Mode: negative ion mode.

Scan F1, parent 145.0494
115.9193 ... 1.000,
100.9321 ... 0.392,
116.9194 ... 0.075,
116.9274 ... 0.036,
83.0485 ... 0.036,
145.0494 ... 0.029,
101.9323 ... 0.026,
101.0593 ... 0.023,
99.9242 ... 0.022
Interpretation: Reads as inorganic or metal-containing ion. The spectrum may be mixed. RT = 745 s Collision energy 21.5.

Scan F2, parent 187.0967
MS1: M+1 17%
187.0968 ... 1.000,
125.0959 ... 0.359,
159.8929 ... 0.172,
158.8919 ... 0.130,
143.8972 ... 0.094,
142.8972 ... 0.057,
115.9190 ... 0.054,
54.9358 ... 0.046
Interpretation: Reads as inorganic or metal-containing ion. A better scan would help confirm this. RT = 746 s Collision energy 21.5.

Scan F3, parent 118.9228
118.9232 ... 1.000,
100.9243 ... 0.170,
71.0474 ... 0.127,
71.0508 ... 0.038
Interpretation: Reads as inorganic or metal-containing ion. A better scan would help confirm this. The spectrum may be mixed. RT = 747 s Collision energy 21.5.

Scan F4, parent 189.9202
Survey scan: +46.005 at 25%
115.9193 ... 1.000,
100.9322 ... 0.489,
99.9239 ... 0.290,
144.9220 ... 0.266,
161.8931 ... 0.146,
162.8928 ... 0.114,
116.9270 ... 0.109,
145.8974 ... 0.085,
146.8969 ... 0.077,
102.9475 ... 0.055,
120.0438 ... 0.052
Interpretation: Reads as inorganic or metal-containing ion. RT = 747 s Collision energy 21.5.

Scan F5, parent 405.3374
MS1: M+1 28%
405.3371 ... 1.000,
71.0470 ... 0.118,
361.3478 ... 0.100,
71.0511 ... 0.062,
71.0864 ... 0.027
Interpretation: Ion formula C26H45O3-; adduct and structure open. RT = 747 s Collision energy 21.5.
Assigned peaks: m/z 405.3371 C26H45O3- (precursor) | m/z 361.3478 C25H45O- (CO2 lost) | m/z 71.0864 C5H11- | m/z 71.0511 C4H7O-

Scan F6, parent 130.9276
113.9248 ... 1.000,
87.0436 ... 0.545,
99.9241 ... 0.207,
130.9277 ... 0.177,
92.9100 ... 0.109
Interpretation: Reads as inorganic or metal-containing ion. The spectrum may be mixed. RT = 748 s Collision energy 21.5.

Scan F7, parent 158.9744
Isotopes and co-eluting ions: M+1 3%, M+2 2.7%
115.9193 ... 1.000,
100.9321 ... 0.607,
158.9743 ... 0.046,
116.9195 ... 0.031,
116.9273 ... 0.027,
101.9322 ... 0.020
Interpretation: Reads as inorganic or metal-containing ion. RT = 748 s Collision energy 21.5.

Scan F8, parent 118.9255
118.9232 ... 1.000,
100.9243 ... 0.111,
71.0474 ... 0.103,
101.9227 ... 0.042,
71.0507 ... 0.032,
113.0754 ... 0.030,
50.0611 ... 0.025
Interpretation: Reads as inorganic or metal-containing ion. The spectrum may be mixed. RT = 749 s Collision energy 21.5.

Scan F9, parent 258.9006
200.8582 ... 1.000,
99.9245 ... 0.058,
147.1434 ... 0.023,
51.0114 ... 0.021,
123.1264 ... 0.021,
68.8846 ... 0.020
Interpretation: Reads as inorganic or metal-containing ion. RT = 750 s Collision energy 21.5.

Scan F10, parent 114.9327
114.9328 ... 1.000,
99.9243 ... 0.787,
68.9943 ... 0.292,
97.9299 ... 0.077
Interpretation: Reads as inorganic or metal-containing ion. A better scan would help confirm this. RT = 750 s Collision energy 21.5.

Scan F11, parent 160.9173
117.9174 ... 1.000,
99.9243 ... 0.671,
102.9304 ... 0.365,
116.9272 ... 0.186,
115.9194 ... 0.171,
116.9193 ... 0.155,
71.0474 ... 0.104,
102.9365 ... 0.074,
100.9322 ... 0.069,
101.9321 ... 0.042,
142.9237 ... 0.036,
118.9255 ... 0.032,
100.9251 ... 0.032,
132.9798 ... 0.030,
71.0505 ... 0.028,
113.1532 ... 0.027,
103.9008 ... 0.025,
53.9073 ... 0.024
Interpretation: Reads as inorganic or metal-containing ion. The spectrum may be mixed. RT = 750 s Collision energy 21.5.

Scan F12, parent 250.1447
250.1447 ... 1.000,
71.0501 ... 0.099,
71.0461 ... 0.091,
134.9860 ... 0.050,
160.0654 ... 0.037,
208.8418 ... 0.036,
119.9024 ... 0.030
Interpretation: Reads as inorganic or metal-containing ion. A better scan would help confirm this. RT = 750 s Collision energy 21.5.

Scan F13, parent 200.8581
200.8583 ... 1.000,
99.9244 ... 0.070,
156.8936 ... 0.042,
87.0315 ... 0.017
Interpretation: Reads as inorganic or metal-containing ion. A better scan would help confirm this. RT = 751 s Collision energy 21.5.

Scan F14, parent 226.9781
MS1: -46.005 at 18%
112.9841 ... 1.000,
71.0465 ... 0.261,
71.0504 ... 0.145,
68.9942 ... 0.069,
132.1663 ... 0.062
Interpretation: Reads as inorganic or metal-containing ion. A better scan would help confirm this. RT = 752 s Collision energy 21.5.

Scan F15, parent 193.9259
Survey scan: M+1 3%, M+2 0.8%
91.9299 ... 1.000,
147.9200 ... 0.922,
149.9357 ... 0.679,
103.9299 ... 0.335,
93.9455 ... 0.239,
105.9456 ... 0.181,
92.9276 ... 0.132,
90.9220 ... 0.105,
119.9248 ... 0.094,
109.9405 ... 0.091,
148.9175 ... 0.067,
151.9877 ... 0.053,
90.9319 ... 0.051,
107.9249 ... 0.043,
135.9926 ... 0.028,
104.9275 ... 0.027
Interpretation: Reads as inorganic or metal-containing ion. RT = 753 s Collision energy 21.5.

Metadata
Organism or sample type: Solanum lycopersicum
Mass spectrometer: Thermo Q Exactive Plus Orbitrap
Material: roots
Method: C30 reversed phase, negative mode
Strain: Moneymaker
Extract: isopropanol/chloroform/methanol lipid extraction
Treatment: control (no waterlogging)
Sample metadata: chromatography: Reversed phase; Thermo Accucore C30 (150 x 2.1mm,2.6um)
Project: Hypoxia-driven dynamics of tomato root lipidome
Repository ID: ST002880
